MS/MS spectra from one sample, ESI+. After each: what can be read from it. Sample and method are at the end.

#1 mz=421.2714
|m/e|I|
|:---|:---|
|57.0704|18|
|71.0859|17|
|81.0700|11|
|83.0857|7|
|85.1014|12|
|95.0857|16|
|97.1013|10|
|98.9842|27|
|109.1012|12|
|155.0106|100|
Ion formula probably C21H42O6P+. Likely class: Glycerophospholipids. Confidence 0.74. Elutes at 6.8 min.
Chance of each structure for C21H41O6P [M+H]+: CPA(18:0/0:0), CCCCCCCCCCCCCCCCCC(=O)OCC1COP(=O)(O)O1: 0.41; not listed: 0.59
Annotated peaks: 57.0704 C4H9+; 71.0859 C5H11+; 81.0700 C6H9+; 83.0857 C6H11+; 85.1014 C6H13+; 95.0857 C7H11+; 97.1013 C7H13+; 98.9842 H4O4P+; 109.1012 C8H13+; 155.0106 C3H8O5P+

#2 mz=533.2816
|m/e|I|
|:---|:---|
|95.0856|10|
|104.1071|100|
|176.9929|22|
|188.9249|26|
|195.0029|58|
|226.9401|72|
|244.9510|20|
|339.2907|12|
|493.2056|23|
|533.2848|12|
Fragments with one fitting formula: 104.1071 C5H14NO+, 95.0856 C7H11+. Elutes at 6.8 min.

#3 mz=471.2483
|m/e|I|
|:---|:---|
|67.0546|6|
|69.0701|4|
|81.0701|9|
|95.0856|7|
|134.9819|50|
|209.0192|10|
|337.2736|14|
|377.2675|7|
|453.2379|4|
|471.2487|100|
[M+Na]+ of C22H41O7P; a weak lead is CCCCCC=CCC=CCCCCCCCC(=O)OCC(O)COP(=O)(O)OC or something close to it. Confidence 0.57. Elutes at 6.8 min.
Chance of each structure for C22H41O7P [M+Na]+: CCCCCC=CCC=CCCCCCCCC(=O)OCC(O)COP(=O)(O)OC: 0.57; CCCCCC=CCC=CCCCCCCCC(=O)OC(CO)COP(=O)(O)OC (in silico): 0.04; not listed: 0.39
Annotated peaks: 67.0546 C5H7+; 69.0701 C5H9+; 81.0701 C6H9+; 95.0856 C7H11+; 134.9819 CH5NaO4P+; 209.0192 C4H11NaO6P+; 337.2736 C21H37O3+ loss of CH4NaO4P; 377.2675 C21H38NaO4+ loss of CH3O3P; 453.2379 C22H39NaO6P+ loss of H2O; 471.2487 precursor

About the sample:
Organism: Mus musculus
Mass spectrometer: Q Exactive
Material: duodenum
Method: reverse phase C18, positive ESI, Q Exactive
Extract: methanol-water (1:1)
Study: ABX 3D Mouse Plates 1-16
MassIVE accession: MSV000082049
